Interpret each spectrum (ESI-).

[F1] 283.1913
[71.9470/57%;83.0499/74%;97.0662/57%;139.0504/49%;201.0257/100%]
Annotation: Tentative composition C16H27O4-. The spectrum may be mixed. Observed at 0.5 min. Collision energy 30.

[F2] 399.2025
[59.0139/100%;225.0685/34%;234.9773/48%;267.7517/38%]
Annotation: Ion formula C20H31O8-; adduct and structure open. A better scan would help confirm this. Some main peaks are unassigned, so the spectrum may be mixed. The spectrum may be mixed. Observed at 0.5 min. Collision energy 30.

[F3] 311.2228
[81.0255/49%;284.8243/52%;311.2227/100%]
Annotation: Tentative composition C18H31O4-. A better scan would help confirm this. The spectrum may be mixed. Observed at 0.5 min. Collision energy 30.

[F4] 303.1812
[59.0139/100% C2H3O2-;87.0089/37% C3H3O3-;163.1140/21%;172.2214/20%]
Annotation: Tentative composition C15H27O6-. The spectrum may be mixed. Observed at 0.5 min. Collision energy 30.

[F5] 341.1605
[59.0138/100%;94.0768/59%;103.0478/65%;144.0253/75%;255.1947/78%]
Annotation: Tentative composition C17H25O7-. A better scan would help confirm this. The spectrum may be mixed. Observed at 0.5 min. Collision energy 30.

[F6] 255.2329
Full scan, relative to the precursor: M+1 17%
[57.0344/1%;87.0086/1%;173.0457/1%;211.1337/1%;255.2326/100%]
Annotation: Tentative composition C16H31O2-. A better scan would help confirm this. Observed at 0.5 min. Collision energy 30.

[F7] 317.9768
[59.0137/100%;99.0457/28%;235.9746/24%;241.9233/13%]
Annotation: Probably not a sample metabolite as such: salt cluster ion, C6H11NO8PNaK-. A better scan would help confirm this. The spectrum may be mixed. Observed at 0.5 min. Collision energy 30.

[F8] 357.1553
[59.0138/100% C2H3O2-;73.0078/40%;87.0089/40% C3H3O3-;178.0219/39%]
Annotation: Tentative composition C17H25O8-. The spectrum may be mixed. Observed at 0.5 min. Collision energy 30.

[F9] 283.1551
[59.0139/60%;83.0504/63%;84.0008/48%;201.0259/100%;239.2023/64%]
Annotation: Tentative composition C15H23O5-. A better scan would help confirm this. The spectrum may be mixed. Observed at 0.5 min. Collision energy 30.

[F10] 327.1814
[59.0138/100% C2H3O2-;99.0448/72% C5H7O2-;115.0544/61% C9H7-;131.8723/58%]
Annotation: Tentative composition C17H27O6-. A better scan would help confirm this. The spectrum may be mixed. Observed at 0.5 min. Collision energy 30.

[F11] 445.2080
[57.0876/25%;59.0138/100% C2H3O2-;75.9282/30%;270.2231/25%]
Annotation: Tentative composition C21H33O10-. A better scan would help confirm this. The spectrum may be mixed. Observed at 0.5 min. Collision energy 30.

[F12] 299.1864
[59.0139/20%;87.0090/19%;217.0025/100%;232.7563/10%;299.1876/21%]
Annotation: Tentative composition C16H27O5-. A better scan would help confirm this. Some main peaks are unassigned, so the spectrum may be mixed. The spectrum may be mixed. Observed at 0.5 min. Collision energy 30.

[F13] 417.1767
[59.0138/100% C2H3O2-;87.0089/25% C3H3O3-;169.8985/17%;406.1840/17%]
Annotation: Ion formula C19H29O10-; adduct and structure open. A better scan would help confirm this. The spectrum may be mixed. Observed at 0.5 min. Collision energy 30.

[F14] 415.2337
[59.0139/100% C2H3O2-;77.9879/17%;87.0087/34% C3H3O3-;129.0378/19%]
Annotation: Ion formula C21H35O8-; adduct and structure open. A better scan would help confirm this. The spectrum may be mixed. Observed at 0.5 min. Collision energy 30.

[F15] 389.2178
[59.0138/100% C2H3O2-;87.0089/16% C3H3O3-;153.1264/13%;329.1624/17%]
Annotation: Tentative composition C19H33O8-. The spectrum may be mixed. Observed at 0.5 min. Collision energy 30.

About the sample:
Species: Caenorhabditis elegans
Acquired on: Thermo Orbitrap ID-X Tribrid
Study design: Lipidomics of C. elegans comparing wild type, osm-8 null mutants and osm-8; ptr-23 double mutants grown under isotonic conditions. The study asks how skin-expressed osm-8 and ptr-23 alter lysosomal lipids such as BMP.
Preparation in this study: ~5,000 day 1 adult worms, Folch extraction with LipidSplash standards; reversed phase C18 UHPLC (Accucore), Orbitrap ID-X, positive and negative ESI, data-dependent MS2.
Run details: material: whole worms (day 1 adults); genotype: osm-8(dr170) mutant; time: day 1 adult; method: negative mode lipidomics, C18; medium: NGM plates with OP50, 51 mM NaCl
Dataset: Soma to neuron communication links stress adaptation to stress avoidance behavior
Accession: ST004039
